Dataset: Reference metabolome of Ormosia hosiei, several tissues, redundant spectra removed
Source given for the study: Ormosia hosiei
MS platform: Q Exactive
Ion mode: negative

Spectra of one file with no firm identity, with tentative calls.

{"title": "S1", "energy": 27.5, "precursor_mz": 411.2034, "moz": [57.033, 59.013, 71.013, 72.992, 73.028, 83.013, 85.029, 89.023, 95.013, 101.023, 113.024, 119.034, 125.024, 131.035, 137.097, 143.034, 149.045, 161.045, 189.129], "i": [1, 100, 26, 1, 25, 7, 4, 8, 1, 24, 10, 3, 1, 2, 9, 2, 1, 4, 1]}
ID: Candidate ion formulas, none certain: C22H27N4O4- (score 0.57, explains 86%). The first would be C22H28N4O4 as [M-H]-. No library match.

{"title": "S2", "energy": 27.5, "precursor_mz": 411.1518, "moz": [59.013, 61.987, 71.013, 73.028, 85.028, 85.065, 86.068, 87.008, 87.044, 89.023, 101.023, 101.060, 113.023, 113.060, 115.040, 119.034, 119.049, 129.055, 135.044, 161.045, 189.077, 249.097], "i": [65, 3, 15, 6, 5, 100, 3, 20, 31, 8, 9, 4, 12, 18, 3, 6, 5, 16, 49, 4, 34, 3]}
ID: Candidate ion formulas, none certain: C17H23N4O8- (score 0.31, explains 100%). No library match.

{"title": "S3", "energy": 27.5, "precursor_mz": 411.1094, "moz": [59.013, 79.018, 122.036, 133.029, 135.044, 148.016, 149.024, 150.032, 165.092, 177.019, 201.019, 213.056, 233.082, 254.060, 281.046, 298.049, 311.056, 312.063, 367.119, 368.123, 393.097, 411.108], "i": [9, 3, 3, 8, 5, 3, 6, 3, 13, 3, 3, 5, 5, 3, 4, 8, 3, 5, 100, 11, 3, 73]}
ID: Mass differences fit CO2 to 367.119. Candidate ion formulas, none certain: C23H15N4O4- (score 0.47, explains 83%). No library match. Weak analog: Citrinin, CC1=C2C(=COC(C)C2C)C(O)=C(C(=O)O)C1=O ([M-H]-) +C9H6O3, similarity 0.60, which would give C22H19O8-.

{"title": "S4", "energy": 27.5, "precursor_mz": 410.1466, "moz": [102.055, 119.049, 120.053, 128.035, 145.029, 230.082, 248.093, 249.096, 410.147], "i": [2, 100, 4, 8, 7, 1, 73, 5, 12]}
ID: Mass differences fit C6H10O5 to 248.093. Formula: undetermined. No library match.

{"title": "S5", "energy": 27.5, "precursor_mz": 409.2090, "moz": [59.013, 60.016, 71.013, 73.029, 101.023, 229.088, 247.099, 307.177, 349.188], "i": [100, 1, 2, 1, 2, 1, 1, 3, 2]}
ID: Candidate ion formulas, none certain: C19H29N4O6- (score 0.24, explains 89%). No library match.

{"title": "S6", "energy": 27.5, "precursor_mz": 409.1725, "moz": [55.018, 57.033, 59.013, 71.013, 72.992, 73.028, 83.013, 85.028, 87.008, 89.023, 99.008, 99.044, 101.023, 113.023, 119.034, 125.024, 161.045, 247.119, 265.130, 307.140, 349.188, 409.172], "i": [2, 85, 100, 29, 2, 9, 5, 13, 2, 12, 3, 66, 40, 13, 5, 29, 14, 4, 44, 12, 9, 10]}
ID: Candidate ion formulas, none certain: C18H25N4O7- (score 0.30, explains 92%). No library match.

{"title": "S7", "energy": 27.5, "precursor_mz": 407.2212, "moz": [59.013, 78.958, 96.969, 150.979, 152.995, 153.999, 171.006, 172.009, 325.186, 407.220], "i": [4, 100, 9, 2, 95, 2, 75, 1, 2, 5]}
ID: Assigned ions: 171.006 C3H8O6P-, 152.995 C3H6O5P-. Ion formula C19H36O7P-; adduct and structure open. Class: Glycerophospholipids. (p = 1.00)

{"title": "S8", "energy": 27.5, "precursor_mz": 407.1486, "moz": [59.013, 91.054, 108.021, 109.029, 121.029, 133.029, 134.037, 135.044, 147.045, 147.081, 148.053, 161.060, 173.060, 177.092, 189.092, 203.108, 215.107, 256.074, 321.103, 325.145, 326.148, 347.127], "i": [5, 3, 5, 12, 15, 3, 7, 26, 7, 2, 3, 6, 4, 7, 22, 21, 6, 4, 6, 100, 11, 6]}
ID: Candidate ion formulas, none certain: C19H24ClN4O4- (score 0.10, explains 95%). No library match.

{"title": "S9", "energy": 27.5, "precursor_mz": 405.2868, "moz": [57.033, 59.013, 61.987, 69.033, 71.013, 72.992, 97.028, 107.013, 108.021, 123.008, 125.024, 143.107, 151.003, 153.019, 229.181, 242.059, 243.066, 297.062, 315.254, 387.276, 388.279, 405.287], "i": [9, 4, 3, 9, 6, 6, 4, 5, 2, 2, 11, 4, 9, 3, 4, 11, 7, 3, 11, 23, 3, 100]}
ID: Mass differences fit H2O to 387.276. By mass alone: 108.021 C4H2N3O-. Formula: undetermined. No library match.

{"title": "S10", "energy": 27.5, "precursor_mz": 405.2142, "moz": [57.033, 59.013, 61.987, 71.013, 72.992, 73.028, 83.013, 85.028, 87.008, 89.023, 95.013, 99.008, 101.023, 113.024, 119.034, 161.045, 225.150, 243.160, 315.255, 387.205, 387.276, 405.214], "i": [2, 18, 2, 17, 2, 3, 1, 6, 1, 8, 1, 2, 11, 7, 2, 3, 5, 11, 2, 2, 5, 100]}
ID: Mass differences fit H2O to 387.205. Candidate ion formulas, none certain: C20H29N4O5- (score 0.55, explains 85%). The first would be C20H30N4O5 as [M-H]-. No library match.

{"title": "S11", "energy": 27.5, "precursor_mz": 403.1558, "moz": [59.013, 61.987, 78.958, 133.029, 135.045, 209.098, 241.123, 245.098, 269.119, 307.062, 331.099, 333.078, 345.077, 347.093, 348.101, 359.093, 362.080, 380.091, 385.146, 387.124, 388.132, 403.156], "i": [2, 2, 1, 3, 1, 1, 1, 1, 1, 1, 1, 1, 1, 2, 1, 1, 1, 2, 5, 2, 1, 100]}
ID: Mass differences fit H2O to 385.146, C4H8 to 347.093. Main product ions: 387.124 C24H19O5-, 385.146 C25H21O4-, 133.029 C8H5O2-. Best ion formula, uncertain: C25H23O5-. (p = 0.86)

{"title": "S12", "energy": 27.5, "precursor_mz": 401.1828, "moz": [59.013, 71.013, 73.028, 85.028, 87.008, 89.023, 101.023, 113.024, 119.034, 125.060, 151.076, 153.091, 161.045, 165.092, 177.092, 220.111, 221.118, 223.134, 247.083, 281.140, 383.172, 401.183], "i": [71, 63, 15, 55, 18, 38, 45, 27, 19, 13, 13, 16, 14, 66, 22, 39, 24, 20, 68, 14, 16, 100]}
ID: Mass differences fit H2O to 383.172. Likely formula C19H30O9 ([M-H]-, ion C19H29O9-). (p = 0.99)

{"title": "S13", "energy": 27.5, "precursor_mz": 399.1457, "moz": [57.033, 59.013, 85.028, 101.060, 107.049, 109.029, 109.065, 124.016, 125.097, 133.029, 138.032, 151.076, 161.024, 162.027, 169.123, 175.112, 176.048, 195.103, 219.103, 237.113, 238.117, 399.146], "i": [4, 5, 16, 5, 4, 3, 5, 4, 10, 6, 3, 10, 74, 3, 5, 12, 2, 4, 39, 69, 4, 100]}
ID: Fragment formulas: 237.113 C13H17O4-, 219.103 C13H15O3-, 175.112 C12H15O-, 161.024 C9H5O3-. Best ion formula, uncertain: C22H23O7-. (p = 0.57)

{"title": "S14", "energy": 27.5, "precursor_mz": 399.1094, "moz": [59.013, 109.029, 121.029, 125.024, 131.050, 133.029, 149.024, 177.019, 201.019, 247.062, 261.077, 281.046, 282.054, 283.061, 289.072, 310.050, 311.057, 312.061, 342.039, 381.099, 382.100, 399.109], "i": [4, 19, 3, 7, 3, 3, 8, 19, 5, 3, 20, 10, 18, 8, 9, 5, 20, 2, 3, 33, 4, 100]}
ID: Mass differences fit H2O to 381.099. Main product ions: 381.099 C21H17O7-, 311.057 C17H11O6-, 261.077 C14H13O5-. Best ion formula, uncertain: C21H19O8-. (p = 0.74)

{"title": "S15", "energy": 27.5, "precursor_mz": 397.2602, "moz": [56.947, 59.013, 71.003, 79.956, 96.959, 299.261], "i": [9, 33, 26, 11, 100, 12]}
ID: Best ion formula, uncertain: C22H37O6-.
